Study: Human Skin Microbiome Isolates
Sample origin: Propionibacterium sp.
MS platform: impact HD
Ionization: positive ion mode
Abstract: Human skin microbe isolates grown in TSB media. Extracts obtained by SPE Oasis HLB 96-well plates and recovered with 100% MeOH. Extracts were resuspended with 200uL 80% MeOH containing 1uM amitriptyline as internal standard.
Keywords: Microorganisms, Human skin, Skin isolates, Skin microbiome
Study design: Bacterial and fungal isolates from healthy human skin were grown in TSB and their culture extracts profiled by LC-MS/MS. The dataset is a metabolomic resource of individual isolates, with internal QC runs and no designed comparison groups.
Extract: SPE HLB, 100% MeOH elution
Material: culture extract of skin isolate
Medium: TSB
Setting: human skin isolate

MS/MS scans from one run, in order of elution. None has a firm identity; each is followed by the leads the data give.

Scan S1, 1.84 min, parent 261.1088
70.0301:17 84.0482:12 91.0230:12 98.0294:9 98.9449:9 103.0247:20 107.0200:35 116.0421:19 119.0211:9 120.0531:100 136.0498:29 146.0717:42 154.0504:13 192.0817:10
Fragments with one fitting formula: 154.0504 C7H8NO3+, 146.0717 C8H8N3+. No confident formula. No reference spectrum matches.

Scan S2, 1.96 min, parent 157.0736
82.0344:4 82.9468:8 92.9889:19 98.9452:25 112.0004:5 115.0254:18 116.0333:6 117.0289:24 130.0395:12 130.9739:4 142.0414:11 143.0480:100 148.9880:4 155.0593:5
Losses from the precursor: C3H6 to 115.0254. No confident formula. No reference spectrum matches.

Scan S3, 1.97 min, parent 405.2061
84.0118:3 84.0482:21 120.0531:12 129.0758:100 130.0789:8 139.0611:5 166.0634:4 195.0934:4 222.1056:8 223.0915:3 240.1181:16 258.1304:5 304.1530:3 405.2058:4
Probably not a sample metabolite as such: magnesium adduct ion, MgC14H34N2O8Na+.

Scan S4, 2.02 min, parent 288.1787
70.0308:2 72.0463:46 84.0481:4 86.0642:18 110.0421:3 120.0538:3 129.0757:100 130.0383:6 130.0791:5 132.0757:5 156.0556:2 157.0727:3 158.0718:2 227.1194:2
Probably not a sample metabolite as such: magnesium adduct ion, MgC13H28O5+.

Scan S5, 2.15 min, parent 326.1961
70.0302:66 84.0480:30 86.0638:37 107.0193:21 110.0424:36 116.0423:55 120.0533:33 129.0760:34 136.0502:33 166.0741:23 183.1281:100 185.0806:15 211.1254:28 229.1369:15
Fragments with one fitting formula: 136.0502 C6H6N3O+. No confident formula. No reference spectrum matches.

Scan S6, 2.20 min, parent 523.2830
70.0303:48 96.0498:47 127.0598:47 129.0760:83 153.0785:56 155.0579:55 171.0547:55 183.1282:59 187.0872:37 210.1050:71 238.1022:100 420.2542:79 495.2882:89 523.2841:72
Losses from the precursor: CO to 495.2882. No confident formula. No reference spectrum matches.

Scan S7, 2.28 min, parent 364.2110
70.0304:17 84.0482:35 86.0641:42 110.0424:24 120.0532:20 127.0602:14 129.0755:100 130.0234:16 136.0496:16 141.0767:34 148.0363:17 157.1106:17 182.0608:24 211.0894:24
Fragments with one fitting formula: 141.0767 C5H9N4O+. No confident formula. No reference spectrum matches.

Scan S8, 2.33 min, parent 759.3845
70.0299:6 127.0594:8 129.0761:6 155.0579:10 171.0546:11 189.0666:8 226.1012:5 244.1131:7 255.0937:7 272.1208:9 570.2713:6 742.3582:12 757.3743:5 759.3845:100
Losses from the precursor: NH3 to 742.3582. No confident formula. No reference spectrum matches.
